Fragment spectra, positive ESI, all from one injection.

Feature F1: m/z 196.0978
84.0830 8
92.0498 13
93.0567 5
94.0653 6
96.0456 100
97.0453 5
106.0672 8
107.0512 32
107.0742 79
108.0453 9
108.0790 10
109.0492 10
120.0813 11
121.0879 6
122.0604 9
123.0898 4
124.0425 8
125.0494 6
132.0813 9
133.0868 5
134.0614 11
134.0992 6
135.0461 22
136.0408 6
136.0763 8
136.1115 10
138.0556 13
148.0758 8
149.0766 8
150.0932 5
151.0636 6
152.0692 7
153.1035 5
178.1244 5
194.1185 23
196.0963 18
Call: Composition C10H14NO3+; not identified further. A better scan would help confirm this. Confidence 0.97. Eluted at 0.2 min.
Peaks:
- 92.0498: C6H6N+ (C4H8O3 lost)
- 94.0653: C6H8N+ (C4H6O3 lost)
- 96.0456: C5H6NO+ (C5H8O2 lost)
- 106.0672: C7H8N+ (C3H6O3 lost)
- 107.0742: C7H9N+•
- 108.0453: C6H6NO+ (C4H8O2 lost)
- 120.0813: C8H10N+ (C2H4O3 lost)
- 122.0604: C7H8NO+ (C3H6O2 lost)
- 132.0813: C9H10N+ (CH2O2 + H2O lost)
- 134.0614: C8H8NO+ (C2H6O2 lost)
- 135.0461: C8H7O2+ (C2H7NO lost)
- 136.0408: C7H6NO2+ (C3H8O lost)
- 136.0763: C8H10NO+ (C2H4O2 lost)
- 138.0556: C7H8NO2+ (C3H6O lost)
- 148.0758: C9H10NO+ (CH4O2 lost)
- 150.0932: C9H12NO+ (CH2O2 lost)
- 196.0963: C10H14NO3+ (precursor)

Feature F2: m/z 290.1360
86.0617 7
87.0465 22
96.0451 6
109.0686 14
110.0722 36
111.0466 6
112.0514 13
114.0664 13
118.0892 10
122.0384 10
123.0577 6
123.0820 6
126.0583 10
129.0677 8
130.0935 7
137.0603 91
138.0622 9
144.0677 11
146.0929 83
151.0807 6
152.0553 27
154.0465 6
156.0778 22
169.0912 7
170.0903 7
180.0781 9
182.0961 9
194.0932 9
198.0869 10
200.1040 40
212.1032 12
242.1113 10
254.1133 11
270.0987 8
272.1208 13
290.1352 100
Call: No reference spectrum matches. Formula: undetermined. Neutral losses: C6H12O6 to 110.0722. By mass alone: 146.0929 C5H12N3O2+, 114.0664 C4H8N3O+, 86.0617 C4H8NO+. Eluted at 0.3 min.

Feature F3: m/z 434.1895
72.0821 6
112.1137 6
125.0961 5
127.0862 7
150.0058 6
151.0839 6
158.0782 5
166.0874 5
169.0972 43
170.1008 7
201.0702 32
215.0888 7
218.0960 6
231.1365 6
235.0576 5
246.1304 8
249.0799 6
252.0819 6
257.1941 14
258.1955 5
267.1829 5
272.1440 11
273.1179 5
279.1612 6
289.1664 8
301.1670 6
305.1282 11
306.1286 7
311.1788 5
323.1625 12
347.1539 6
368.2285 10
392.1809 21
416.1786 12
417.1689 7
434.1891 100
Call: Ion C17H32N5O4S2+, likely [M+H]+ of C17H31N5O4S2; structure open. A better scan would help confirm this. Confidence 0.80. Eluted at 0.5 min.
Peaks:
- 72.0821: C4H10N+
- 112.1137: C7H14N+
- 166.0874: C9H12NO2+
- 231.1365: C10H19N2O4+
- 252.0819: C11H14N3O2S+ (C6H18N2O2S lost)
- 267.1829: C13H23N4O2+ (C4H9NO2S2 lost)
- 272.1440: C12H22N3O2S+ (C5H10N2O2S lost)
- 306.1286: C15H20N3O2S+ (C2H12N2O2S lost)
- 311.1788: C11H27N4O4S+ (C6H5NS lost)
- 347.1539: C17H23N4O2S+ (H9NO2S lost)
- 392.1809: C15H30N5O3S2+ (C2H2O lost)
- 417.1689: C17H29N4O4S2+ (NH3 lost)
- 434.1891: C17H32N5O4S2+ (precursor)

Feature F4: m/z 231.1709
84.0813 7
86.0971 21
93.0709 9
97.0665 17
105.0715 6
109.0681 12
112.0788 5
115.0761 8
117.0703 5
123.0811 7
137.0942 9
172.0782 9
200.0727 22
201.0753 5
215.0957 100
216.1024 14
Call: Composition C11H23N2O3+; not identified further. A better scan would help confirm this. Much of the strong signal is not assigned to this ion. Eluted at 0.7 min.

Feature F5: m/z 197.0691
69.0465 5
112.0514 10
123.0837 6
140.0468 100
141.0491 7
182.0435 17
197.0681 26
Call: Tentatively 1,7-dimethyluric acid, Cn1c(=O)[nH]c2[nH]c(=O)n(C)c2c1=O (C7H8N4O3, [M+H]+). Class: Imidazopyrimidines. Confidence 0.58. Eluted at 0.9 min.
Chance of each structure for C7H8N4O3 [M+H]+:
- 1,7-dimethyluric acid, Cn1c(=O)[nH]c2[nH]c(=O)n(C)c2c1=O: 58%
- 6,8-dihydroxy-3,7-dimethylpurin-2-one, Cn1c(=O)[nH]c(=O)c2c1[nH]c(=O)n2C: 3%
- none of these: 39%
Peaks:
- 69.0465: C3H5N2+ (C4H4N2O3 lost)
- 112.0514: C4H6N3O+ (C3H3NO2 lost)
- 140.0468: C5H6N3O2+ (C2H3NO lost)
- 182.0435: C6H6N4O3+•

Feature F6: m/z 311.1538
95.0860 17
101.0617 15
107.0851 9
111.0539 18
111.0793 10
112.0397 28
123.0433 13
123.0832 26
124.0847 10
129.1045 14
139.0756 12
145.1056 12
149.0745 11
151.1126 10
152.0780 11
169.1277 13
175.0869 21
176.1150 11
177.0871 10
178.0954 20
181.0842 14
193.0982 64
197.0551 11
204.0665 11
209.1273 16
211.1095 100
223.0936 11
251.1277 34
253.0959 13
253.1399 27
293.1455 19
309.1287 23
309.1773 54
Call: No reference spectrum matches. Formula: undetermined. Neutral losses: H2O to 293.1455. By mass alone: 129.1045 C6H13N2O+, 112.0397 C5H6NO2+, 101.0617 C5H9O2+, 95.0860 C7H11+. Eluted at 3.1 min.

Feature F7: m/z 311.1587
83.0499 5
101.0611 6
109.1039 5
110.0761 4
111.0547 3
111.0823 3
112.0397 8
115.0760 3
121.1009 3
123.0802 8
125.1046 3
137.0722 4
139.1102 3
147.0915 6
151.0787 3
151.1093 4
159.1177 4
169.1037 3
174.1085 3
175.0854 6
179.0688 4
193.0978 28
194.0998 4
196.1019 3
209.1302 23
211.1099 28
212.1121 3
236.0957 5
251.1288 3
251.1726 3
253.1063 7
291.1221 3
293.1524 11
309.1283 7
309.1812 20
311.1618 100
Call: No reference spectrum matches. Candidate ion formulas, none certain: C15H23N2O5+ (score 0.09, explains 68%). By mass alone: 169.1037 C13H13+, 159.1177 C12H15+, 112.0397 C5H6NO2+, 111.0823 C7H11O+, 101.0611 C5H9O2+. Eluted at 3.1 min.

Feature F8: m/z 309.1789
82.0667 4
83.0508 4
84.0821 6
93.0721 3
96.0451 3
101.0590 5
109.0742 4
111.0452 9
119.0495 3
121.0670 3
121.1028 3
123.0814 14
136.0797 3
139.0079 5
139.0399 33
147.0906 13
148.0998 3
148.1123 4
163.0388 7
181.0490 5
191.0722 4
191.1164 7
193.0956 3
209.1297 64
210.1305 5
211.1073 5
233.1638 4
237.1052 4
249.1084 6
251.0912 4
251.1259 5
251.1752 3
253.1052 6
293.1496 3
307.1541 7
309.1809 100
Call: Ion formula probably C14H26N2NaO4+. Confidence 0.54. Eluted at 3.2 min.
Chance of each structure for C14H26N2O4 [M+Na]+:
- CC(O)C(=O)NC1CCCCC1NC(=O)OC(C)(C)C (in silico): 12%
- none of these: 88%
Peaks:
- 82.0667: C5H8N+
- 83.0508: C5H7O+
- 84.0821: C5H10N+
- 96.0451: C5H6NO+
- 109.0742: C4H10N2Na+
- 111.0452: C6H7O2+ (C8H19N2NaO2 lost)
- 119.0495: C8H7O+ (C6H19N2NaO3 lost)
- 139.0399: C7H7O3+ (C7H19N2NaO lost)
- 147.0906: C7H12N2Na+ (C7H14O4 lost)
- 148.1123: C10H14N+ (C4H12NNaO4 lost)
- 163.0388: C7H8NaO3+ (C7H18N2O lost)
- 181.0490: C7H10NaO4+ (C7H16N2 lost)
- 191.1164: C9H16N2NaO+ (C5H10O3 lost)
- 193.0956: C8H14N2NaO2+ (C6H12O2 lost)
- 209.1297: C11H17N2O2+ (C3H9NaO2 lost)
- 211.1073: C8H16N2NaO3+ (C6H10O lost)
- 233.1638: C12H22N2NaO+ (C2H4O3 lost)
- 251.1259: C12H20NaO4+ (C2H6N2 lost)
- 251.1752: C12H24N2NaO2+ (C2H2O2 lost)
- 293.1496: C13H22N2NaO4+ (CH4 lost)
- 309.1809: C14H26N2NaO4+ (precursor)

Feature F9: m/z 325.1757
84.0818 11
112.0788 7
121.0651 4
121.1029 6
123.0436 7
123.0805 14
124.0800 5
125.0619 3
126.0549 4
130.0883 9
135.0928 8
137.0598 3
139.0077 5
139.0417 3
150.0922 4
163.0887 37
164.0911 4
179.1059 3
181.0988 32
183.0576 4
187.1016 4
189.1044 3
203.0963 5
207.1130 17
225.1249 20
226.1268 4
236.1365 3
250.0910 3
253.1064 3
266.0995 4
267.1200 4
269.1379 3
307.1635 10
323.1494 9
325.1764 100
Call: Ion formula probably C16H25N2O5+. A better scan would help confirm this. Confidence 0.89. Eluted at 3.2 min.
Peaks:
- 84.0818: C5H10N+
- 121.0651: C8H9O+
- 125.0619: C7H9O2+
- 126.0549: C6H8NO2+ (C10H17NO3 lost)
- 130.0883: C6H12NO2+ (C10H13NO3 lost)
- 135.0928: C8H11N2+ (C8H14O5 lost)
- 150.0922: C9H12NO+ (C7H13NO4 lost)
- 163.0887: C9H11N2O+ (C7H14O4 lost)
- 181.0988: C9H13N2O2+ (C7H12O3 lost)
- 187.1016: C12H13NO+•
- 189.1044: C11H13N2O+ (C5H12O4 lost)
- 203.0963: C12H13NO2+•
- 207.1130: C11H15N2O2+ (C5H10O3 lost)
- 225.1249: C11H17N2O3+ (C5H8O2 lost)
- 325.1764: C16H25N2O5+ (precursor)

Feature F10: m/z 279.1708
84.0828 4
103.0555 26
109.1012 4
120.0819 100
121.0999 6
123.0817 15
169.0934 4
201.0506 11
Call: [M+H]+ of C15H22N2O3; a weak lead is 2-[[(2S)-2-amino-3-phenylpropanoyl]amino]hexanoic acid, CCCCC(NC(=O)C(N)Cc1ccccc1)C(=O)O or something close to it. A better scan would help confirm this. Confidence 0.52. Eluted at 3.3 min.
Peaks:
- 103.0555: C8H7+ (C7H16N2O3 lost)
- 109.1012: C8H13+ (C7H10N2O3 lost)
- 120.0819: C8H10N+ (C7H13NO3 lost)

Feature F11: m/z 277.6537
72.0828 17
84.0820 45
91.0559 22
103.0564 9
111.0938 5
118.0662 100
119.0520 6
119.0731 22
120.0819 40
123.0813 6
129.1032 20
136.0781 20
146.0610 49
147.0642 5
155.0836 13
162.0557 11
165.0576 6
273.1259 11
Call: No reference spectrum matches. Formula: undetermined. Eluted at 3.5 min.

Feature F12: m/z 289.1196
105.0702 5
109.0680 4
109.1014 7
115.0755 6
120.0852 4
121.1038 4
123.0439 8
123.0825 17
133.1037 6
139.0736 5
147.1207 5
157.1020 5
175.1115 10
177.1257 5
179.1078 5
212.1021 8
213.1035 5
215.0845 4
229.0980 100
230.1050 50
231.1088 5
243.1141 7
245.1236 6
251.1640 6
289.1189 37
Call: Ion C15H17N2O4+, likely [M+H]+ of C15H16N2O4; structure open. Confidence 0.72. Eluted at 3.6 min.
Peaks:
- 105.0702: C8H9+ (C7H8N2O4 lost)
- 109.1014: C8H13+ (C7H4N2O4 lost)
- 115.0755: C6H11O2+ (C9H6N2O2 lost)
- 139.0736: C3H11N2O4+ (C12H6 lost)
- 157.1020: C12H13+ (C3H4N2O4 lost)
- 179.1078: C11H15O2+ (C4H2N2O2 lost)
- 213.1035: C13H13N2O+ (C2H4O3 lost)
- 215.0845: C12H11N2O2+ (C3H6O2 lost)
- 229.0980: C13H13N2O2+ (C2H4O2 lost)
- 243.1141: C14H15N2O2+ (CH2O2 lost)
- 289.1189: C15H17N2O4+ (precursor)

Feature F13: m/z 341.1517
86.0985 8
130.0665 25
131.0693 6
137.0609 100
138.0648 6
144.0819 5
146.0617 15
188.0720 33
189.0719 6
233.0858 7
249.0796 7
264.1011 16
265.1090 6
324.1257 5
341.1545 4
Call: Tentatively COc1cc(CNC(Cc2c[nH]c3ccccc23)C(=O)O)ccc1O (C19H20N2O4, [M+H]+). Class: Carboxylic acids and derivatives. Confidence 0.58. Eluted at 3.6 min.
Chance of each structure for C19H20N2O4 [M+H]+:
- COc1cc(CNC(Cc2c[nH]c3ccccc23)C(=O)O)ccc1O: 58%
- COc1ccc(CNC(Cc2c[nH]c3ccccc23)C(=O)O)cc1O (in silico): 3%
- none of these: 39%
Peaks:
- 130.0665: C9H8N+
- 144.0819: C10H10N+ (C9H11NO4 lost)
- 146.0617: C9H8NO+ (C10H13NO3 lost)
- 188.0720: C11H10NO2+ (C8H11NO2 lost)
- 189.0719: C15H9+ (C4H12N2O4 lost)
- 324.1257: C19H18NO4+ (NH3 lost)
- 341.1545: C19H21N2O4+ (precursor)

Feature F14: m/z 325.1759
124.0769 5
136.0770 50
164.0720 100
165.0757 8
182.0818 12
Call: Ion formula probably C16H25N2O5+. This spectrum alone may not be enough to confirm it. Confidence 0.72. Eluted at 3.7 min.
Peaks:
- 124.0769: C7H10NO+
- 136.0770: C8H10NO+ (C8H15NO4 lost)
- 164.0720: C9H10NO2+ (C7H15NO3 lost)
- 182.0818: C9H12NO3+ (C7H13NO2 lost)

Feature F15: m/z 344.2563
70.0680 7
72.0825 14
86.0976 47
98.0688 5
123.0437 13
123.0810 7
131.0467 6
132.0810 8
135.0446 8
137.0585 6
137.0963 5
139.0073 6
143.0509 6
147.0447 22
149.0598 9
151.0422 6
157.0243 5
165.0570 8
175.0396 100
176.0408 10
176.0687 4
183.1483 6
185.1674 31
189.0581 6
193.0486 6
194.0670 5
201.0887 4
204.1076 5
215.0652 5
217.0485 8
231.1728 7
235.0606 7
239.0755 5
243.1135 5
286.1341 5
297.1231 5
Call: Ion C17H34N3O4+, likely [M+H]+ of C17H33N3O4; structure open. A better scan would help confirm this. Confidence 0.71. Eluted at 3.7 min.
Peaks:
- 72.0825: C4H10N+
- 86.0976: C5H12N+
- 131.0467: C4H7N2O3+
- 132.0810: C9H10N+
- 135.0446: C8H7O2+
- 137.0963: C9H13O+
- 143.0509: C10H7O+
- 147.0447: C9H7O2+ (C8H27N3O2 lost)
- 165.0570: C9H9O3+ (C8H25N3O lost)
- 175.0396: C10H7O3+ (C7H27N3O lost)
- 176.0687: C5H10N3O4+ (C12H24 lost)
- 185.1674: C10H21N2O+ (C7H13NO3 lost)
- 201.0887: C8H13N2O4+ (C9H21N lost)
- 231.1728: C11H23N2O3+ (C6H11NO lost)

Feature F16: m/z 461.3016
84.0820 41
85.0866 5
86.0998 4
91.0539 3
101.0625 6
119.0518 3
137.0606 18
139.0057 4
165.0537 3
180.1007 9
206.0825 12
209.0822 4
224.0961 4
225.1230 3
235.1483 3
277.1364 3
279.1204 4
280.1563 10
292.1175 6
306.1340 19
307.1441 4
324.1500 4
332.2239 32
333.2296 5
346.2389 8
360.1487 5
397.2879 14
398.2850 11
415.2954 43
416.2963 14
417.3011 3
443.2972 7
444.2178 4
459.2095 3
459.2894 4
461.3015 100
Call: Ion formula probably C26H41N2O5+. Confidence 0.80. Eluted at 3.8 min.
Peaks:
- 84.0820: C5H10N+
- 91.0539: C7H7+
- 206.0825: C11H12NO3+
- 235.1483: C18H19+
- 280.1563: C15H22NO4+ (C11H19NO lost)
- 306.1340: C16H20NO5+ (C10H21N lost)
- 332.2239: C20H30NO3+ (C6H11NO2 lost)
- 346.2389: C21H32NO3+ (C5H9NO2 lost)
- 397.2879: C25H37N2O2+ (CH2O2 + H2O lost)
- 443.2972: C26H39N2O4+ (H2O lost)
- 461.3015: C26H41N2O5+ (precursor)

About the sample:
Organism listed for the study: Homo sapiens
Acquired on: maXis
Preparation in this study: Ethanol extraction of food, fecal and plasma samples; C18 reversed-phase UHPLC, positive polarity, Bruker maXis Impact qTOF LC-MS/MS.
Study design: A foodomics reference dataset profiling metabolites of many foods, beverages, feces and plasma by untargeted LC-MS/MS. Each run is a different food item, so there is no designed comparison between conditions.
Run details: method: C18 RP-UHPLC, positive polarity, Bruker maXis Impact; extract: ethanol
Dataset: CIAO C18-LC-MS/MS Positive Polarity
Keywords: fecal, plasma, food
Repository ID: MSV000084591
